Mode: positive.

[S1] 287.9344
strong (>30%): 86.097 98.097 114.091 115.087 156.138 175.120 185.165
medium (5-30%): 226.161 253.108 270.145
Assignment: Fragments with one fitting formula: 86.097 C5H12N+. Possible markers: 86.097 (leucine or isoleucine immonium). No confident formula. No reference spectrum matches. RT 39 s.

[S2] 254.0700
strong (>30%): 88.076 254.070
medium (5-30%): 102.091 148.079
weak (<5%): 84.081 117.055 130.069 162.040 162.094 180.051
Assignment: Tentative formulas, best first: C8H16NO6S+ (score 0.53, explains 68%). If right, neutral C8H15NO6S, [M+H]+. Under C8H16NO6S+: fragments: 180.051 C5H10NO6+, 162.040 C5H8NO5+, 148.079 C6H14NOS+, 130.069 C6H12NS+, 117.055 C5H9O3+, 102.091 C5H12NO+, 88.076 C4H10NO+, 84.081 C5H10N+. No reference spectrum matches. RT 162 s.

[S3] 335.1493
strong (>30%): 125.060 [C7H9O2+] 131.049 [C9H7O+] 151.076 [C9H11O2+ (loss of C9H12O4)] 161.060 [C10H9O2+ (loss of C8H14O4)] 168.102 207.099 275.128 [C16H19O4+ (loss of C2H4O2)] 317.139 [C18H21O5+ (loss of H2O)] 317.176 335.149 [precursor]
Assignment: Ion formula C18H23O6+; adduct and structure open. Estimated probability 0.99. RT 367 s.

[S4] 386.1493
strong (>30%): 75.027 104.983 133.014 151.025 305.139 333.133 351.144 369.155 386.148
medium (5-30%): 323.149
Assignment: No confident formula. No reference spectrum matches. RT 322 s.

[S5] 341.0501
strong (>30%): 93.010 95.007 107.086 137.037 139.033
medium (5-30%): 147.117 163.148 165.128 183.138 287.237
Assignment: Fragments with one fitting formula: 107.086 C8H11+. No confident formula. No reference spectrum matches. RT 391 s.

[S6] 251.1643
strong (>30%): 99.044 [C5H7O2+ (loss of C10H16O)] 109.065 [C7H9O+ (loss of C8H14O2)] 123.080 [C8H11O+ (loss of C7H12O2)] 160.992 173.133 [C13H17+ (loss of C2H6O3)] 215.143 [C15H19O+ (loss of 2 H2O)] 233.118 233.153 [C15H21O2+ (loss of H2O)] 236.123 251.165 [precursor]
Assignment: C15H23O3+; most likely C15H22O3 as [M+H]+. No structure assigned. Estimated probability 0.76. RT 405 s.

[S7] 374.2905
strong (>30%): 85.029 [C4H5O2+] 374.292 [precursor]
medium (5-30%): 95.086 [C7H11+] 107.086 [C8H11+] 121.102 [C9H13+] 149.060 [C9H9O2+] 158.118 [C8H16NO2+] 177.164 [C13H21+ (loss of C7H19NO5)] 195.175 [C13H23O+ (loss of C7H17NO4)] 297.206 [C17H29O4+ (loss of C3H11NO)]
Assignment: A weak lead: CAR 13:0;O, C20H39NO5, [M+H]+. Estimated probability 0.88. RT 401 s.

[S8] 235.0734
strong (>30%): 93.070 [C7H9+ (loss of C3H7ClO4)] 147.057 [C7H12ClO+ (loss of C3H4O3)] 175.052 [C8H12ClO2+ (loss of C2H4O2)]
medium (5-30%): 79.054 [C6H7+ (loss of C4H9ClO4)] 90.995 [C3H4ClO+ (loss of C7H12O3)] 97.065 [C6H9O+ (loss of C4H7ClO3)] 121.065 [C8H9O+ (loss of C2H7ClO3)] 133.042 [C6H10ClO+ (loss of C4H6O3)] 139.075 [C8H11O2+ (loss of C2H5ClO2)] 157.042 [C8H10ClO+ (loss of C2H6O3)]
Assignment: Best ion formula, uncertain: C10H16ClO4+. Estimated probability 0.84. RT 391 s.

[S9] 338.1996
strong (>30%): 75.027 [C3H7S+] 119.016 [C4H7O2S+] 338.199 [precursor]
medium (5-30%): 89.023 [C3H5O3+] 98.096 [C6H12N+] 116.107 [C6H14NO+] 117.073 [C6H13S+] 178.144 [C8H20NO3+ (loss of C7H12O2S)] 296.153 [C12H26NO5S+ (loss of C3H6)] 321.134
Assignment: C15H32NO5S+; most likely C15H31NO5S as [M+H]+. No structure assigned. Estimated probability 0.80. RT 287 s.

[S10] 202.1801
strong (>30%): 114.091 [C6H12NO+ (loss of C5H12O)] 142.086 149.133 [C11H17+ (loss of 2 H2O + NH3)] 160.097
medium (5-30%): 83.086 [C6H11+ (loss of C5H13NO2)] 96.081 [C6H10N+ (loss of C5H14O2)] 97.065 [C6H9O+ (loss of C5H15NO)] 107.086 [C8H11+ (loss of C3H13NO2)] 167.107 167.143 [C11H19O+ (loss of H2O + NH3)]
Assignment: Ion formula C11H24NO2+; adduct and structure open. This scan alone may not settle the call. Estimated probability 0.98. RT 362 s.
Possible structures for C11H23NO2 [M+H]+ (probability): 3-hydroxyundecanamide, CCCCCCCCC(O)CC(N)=O: 9%; 11-hydroxyundecanamide, NC(=O)CCCCCCCCCCO: 6%; other: 85%

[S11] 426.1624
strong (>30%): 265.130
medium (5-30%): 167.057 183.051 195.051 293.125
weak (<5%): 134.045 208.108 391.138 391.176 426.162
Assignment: Fragments with one fitting formula: 167.057 C6H7N4O2+. Tentative formulas, best first: C17H24N5O8+ (score 0.35, explains 80%). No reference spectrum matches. RT 323 s.

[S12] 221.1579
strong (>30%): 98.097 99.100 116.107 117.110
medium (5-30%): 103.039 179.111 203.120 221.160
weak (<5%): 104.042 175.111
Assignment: Ion formula C10H22NO4+; adduct and structure open. What was isolated is the M+1 isotope of that ion. RT 173 s.

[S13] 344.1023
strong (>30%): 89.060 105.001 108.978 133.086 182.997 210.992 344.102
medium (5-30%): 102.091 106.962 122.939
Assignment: Fragments with one fitting formula: 133.086 C6H13O3+, 102.091 C5H12NO+, 89.060 C4H9O2+. Possible markers: 133.086 (polyethylene glycol unit), 89.060 (polyethylene glycol unit). No confident formula. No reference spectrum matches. RT 206 s.

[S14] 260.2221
strong (>30%): 156.175 [C10H22N+ (loss of C4H8O3)] 174.185 [C10H24NO+ (loss of C4H6O2)] 218.175 [C11H24NO3+ (loss of C3H6)] 260.222 [precursor]
medium (5-30%): 89.023 [C3H5O3+ (loss of C11H25N)] 207.138 225.149
weak (<5%): 100.112 [C6H14N+ (loss of C8H16O3)] 114.128 118.123
Assignment: C14H30NO3+; most likely C14H29NO3 as [M+H]+. No structure assigned. Estimated probability 0.88. RT 359 s.

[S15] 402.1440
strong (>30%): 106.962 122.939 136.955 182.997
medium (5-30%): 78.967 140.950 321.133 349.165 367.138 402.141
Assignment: No confident formula. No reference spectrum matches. RT 332 s.

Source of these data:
Source given for the study: environmental samples
Mass spectrometer: Q Exactive
Study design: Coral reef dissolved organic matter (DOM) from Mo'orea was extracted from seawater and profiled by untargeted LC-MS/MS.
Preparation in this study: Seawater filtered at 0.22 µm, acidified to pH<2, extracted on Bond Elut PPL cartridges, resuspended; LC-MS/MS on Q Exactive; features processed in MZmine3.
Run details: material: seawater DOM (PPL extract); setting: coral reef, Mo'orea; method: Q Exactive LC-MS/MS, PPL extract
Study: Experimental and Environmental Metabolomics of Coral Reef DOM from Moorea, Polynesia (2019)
